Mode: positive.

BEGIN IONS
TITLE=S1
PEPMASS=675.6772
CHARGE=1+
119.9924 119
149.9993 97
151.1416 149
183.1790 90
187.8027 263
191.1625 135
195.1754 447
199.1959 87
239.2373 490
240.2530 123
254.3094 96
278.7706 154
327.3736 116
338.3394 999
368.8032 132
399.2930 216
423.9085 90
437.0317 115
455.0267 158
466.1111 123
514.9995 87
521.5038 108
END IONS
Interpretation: Tentative composition C44H87N2O2+. tR 227 s.

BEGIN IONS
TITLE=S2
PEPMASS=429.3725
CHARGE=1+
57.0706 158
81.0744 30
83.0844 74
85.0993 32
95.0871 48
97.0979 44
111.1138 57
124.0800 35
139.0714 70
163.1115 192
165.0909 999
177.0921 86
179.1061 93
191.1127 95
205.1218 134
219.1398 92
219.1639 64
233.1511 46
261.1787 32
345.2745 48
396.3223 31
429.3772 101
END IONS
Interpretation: Tentative composition C29H49O2+. A better scan would help confirm this. tR 259 s.
Assigned peaks: 205.1218 C13H17O2+; 179.1061 C11H15O2+; 165.0909 C10H13O2+; 163.1115 C11H15O+; 83.0844 C6H11+; 57.0706 C4H9+

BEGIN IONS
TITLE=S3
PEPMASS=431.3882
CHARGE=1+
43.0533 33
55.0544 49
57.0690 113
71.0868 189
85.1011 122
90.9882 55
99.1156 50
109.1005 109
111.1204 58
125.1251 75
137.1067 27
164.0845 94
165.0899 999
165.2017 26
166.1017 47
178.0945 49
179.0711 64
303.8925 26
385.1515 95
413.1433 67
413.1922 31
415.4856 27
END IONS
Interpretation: Fragments with one fitting formula: 109.1005 C8H13+, 85.1011 C6H13+, 57.0690 C4H9+. Candidate ion formulas, none certain: C29H51O2+, score 0.46. tR 223 s.

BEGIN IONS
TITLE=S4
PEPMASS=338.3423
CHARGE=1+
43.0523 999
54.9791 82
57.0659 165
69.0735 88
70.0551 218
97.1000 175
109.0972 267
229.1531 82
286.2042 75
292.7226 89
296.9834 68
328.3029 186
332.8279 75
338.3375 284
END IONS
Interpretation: Tentative composition C22H44NO+. Some main peaks are unassigned, so the spectrum may be mixed. tR 233 s.

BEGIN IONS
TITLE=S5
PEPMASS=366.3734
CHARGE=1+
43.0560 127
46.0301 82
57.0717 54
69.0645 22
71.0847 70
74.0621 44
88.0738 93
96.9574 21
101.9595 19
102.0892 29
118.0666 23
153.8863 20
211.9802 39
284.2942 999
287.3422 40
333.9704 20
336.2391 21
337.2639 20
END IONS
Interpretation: Fragments with one fitting formula: 71.0847 C5H11+. Candidate ion formulas, none certain: C24H48NO+, score 0.33. tR 245 s.

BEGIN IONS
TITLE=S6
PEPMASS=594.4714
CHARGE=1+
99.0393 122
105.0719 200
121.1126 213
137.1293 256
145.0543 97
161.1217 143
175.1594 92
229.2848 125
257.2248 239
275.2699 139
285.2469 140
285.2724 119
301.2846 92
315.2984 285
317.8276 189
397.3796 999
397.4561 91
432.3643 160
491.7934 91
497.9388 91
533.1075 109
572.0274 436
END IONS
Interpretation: Tentative composition C35H64NO6+. A better scan would help confirm this. Some main peaks are unassigned, so the spectrum may be mixed. tR 245 s.

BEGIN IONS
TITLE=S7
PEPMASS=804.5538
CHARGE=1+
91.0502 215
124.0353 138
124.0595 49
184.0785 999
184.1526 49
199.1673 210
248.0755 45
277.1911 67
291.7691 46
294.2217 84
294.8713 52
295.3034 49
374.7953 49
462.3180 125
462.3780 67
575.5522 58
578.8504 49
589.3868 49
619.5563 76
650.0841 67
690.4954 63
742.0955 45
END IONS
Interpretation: Tentative composition C44H80NNaO8P+. tR 255 s.

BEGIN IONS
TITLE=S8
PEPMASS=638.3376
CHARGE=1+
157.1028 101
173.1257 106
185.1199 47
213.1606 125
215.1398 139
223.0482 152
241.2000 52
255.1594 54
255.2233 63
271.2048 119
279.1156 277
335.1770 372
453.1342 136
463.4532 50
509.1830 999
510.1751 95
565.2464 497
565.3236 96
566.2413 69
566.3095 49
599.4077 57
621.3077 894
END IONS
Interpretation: Tentative composition C33H54NO7P2+. tR 226 s.
Assigned peaks: 621.3077 C33H51O7P2+ (NH3 lost); 566.2413 C28H42NO7P2+ (C5H12 lost); 565.2464 C29H43O7P2+ (C4H11N lost); 509.1830 C25H35O7P2+; 279.1156 C22H15+; 271.2048 C19H27O+; 223.0482 C4H17O6P2+
Chance of each structure for C33H50O7P2 [M+NH4]+: CC(C)(C)c1ccc(OP2OCC3(CO2)COP(=O)(Oc2ccc(C(C)(C)C)cc2C(C)(C)C)OC3)c(C(C)(C)C)c1 (0.39); something else (0.61)

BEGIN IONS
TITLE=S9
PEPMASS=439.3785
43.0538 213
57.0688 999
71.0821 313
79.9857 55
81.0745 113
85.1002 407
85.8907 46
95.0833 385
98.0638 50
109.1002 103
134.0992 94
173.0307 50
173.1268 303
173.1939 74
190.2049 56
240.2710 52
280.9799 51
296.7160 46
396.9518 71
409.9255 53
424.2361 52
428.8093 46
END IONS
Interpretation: Tentative composition C27H51O4+. tR 259 s.
Assigned peaks: 109.1002 C8H13+; 85.1002 C6H13+; 57.0688 C4H9+; 43.0538 C3H7+

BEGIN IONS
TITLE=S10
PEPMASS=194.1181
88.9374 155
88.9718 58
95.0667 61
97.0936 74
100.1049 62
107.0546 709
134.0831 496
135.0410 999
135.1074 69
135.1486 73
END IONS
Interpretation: Tentative composition C11H16NO2+. Some main peaks are unassigned, so the spectrum may be mixed. tR 253 s.

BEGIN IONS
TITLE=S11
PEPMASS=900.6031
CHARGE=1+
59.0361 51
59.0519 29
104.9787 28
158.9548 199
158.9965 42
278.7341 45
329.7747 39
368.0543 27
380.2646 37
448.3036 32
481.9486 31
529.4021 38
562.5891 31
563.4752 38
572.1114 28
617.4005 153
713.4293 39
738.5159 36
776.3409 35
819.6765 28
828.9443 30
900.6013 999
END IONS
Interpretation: Tentative composition C46H87NNaO14+. This ion alone may not settle the call. tR 282 s.

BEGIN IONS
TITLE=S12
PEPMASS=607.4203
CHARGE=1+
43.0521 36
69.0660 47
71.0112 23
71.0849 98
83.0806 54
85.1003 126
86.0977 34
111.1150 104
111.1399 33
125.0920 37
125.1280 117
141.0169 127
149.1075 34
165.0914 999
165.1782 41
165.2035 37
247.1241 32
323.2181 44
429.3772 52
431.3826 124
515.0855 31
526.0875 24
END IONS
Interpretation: Tentative composition C35H59O8+. tR 224 s.
Assigned peaks: 165.0914 C10H13O2+; 141.0169 C6H5O4+; 85.1003 C6H13+; 71.0849 C5H11+

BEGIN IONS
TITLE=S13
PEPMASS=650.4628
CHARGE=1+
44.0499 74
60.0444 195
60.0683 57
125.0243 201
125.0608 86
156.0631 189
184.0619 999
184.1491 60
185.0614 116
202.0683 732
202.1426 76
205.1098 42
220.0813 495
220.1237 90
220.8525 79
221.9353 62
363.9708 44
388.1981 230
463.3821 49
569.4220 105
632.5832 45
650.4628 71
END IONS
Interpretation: Fragments with one fitting formula: 60.0444 C2H6NO+, 44.0499 C2H6N+. tR 228 s.

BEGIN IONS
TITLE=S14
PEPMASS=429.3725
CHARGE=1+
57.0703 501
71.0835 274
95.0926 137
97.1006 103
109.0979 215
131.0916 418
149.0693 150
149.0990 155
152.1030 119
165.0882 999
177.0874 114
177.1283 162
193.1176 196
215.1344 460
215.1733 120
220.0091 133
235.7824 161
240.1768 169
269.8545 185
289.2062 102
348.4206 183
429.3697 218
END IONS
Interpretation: Tentative composition C29H49O2+. A better scan would help confirm this. Some main peaks are unassigned, so the spectrum may be mixed. tR 284 s.

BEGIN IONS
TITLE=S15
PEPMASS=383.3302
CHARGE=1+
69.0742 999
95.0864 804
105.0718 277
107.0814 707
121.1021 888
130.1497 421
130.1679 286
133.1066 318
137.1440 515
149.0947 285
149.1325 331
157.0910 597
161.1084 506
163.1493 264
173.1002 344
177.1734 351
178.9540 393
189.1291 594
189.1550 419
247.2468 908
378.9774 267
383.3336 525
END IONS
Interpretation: Fragments with one fitting formula: 149.1325 C11H17+, 107.0814 C3H11N2O2+. tR 268 s.

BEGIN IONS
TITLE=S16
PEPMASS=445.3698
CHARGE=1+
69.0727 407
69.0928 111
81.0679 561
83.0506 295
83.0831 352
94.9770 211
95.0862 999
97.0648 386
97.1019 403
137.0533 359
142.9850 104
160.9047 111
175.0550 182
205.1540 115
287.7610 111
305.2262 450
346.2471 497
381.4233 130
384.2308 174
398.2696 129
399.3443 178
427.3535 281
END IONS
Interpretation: Tentative composition C29H49O3+. Some main peaks are unassigned, so the spectrum may be mixed. tR 283 s.

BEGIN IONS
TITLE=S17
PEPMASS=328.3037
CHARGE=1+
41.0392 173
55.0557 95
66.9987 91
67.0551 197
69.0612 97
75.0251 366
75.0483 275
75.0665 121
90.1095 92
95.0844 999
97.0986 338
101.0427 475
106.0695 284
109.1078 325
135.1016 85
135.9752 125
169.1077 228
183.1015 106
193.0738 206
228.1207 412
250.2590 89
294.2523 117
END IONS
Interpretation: Fragments with one fitting formula: 95.0844 C7H11+. tR 245 s.

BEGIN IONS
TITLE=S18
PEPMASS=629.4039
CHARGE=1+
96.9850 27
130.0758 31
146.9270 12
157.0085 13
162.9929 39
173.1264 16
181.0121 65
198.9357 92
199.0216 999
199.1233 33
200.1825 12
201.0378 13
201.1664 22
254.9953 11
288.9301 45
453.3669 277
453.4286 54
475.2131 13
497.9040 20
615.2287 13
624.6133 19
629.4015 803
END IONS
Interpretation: The ion is C35H58NaO8+. This ion alone may not settle the call. tR 222 s.

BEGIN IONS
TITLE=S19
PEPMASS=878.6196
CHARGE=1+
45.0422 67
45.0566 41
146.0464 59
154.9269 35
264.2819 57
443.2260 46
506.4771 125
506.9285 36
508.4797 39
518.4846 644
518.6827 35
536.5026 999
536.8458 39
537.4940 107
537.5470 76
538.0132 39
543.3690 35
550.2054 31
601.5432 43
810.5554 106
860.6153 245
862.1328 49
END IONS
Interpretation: The ion is C46H88NO14+. A better scan would help confirm this. tR 281 s.

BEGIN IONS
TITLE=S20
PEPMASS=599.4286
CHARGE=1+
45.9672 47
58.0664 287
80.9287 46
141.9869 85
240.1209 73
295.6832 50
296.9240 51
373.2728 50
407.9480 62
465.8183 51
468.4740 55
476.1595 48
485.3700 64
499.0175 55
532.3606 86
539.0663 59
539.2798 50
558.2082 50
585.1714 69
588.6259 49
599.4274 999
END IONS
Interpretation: Tentative composition C35H60NaO6+. This ion alone may not settle the call. tR 244 s.

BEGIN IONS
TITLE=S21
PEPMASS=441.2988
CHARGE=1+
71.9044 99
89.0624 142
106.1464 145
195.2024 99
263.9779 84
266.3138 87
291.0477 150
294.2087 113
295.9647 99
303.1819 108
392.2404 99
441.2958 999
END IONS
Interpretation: The ion is C26H42NaO4+. This ion alone may not settle the call. tR 228 s.

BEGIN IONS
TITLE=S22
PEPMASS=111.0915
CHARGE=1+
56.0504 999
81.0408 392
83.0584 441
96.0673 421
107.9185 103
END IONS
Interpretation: Tentative composition C6H11N2+. tR 239 s.

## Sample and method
Species: Canis lupus familiaris
This injection: method: LC-QTOF CSH column, positive mode, MS/MS; material: ileum contents (pooled)
Project: Metabolomics Workbench ST000328 - GNPS - Primary metabolites at different points along dog gastrointestinal tract (CSH chromatography)
Tags: Metabolomics Workbench, ST000328, Metabolomics
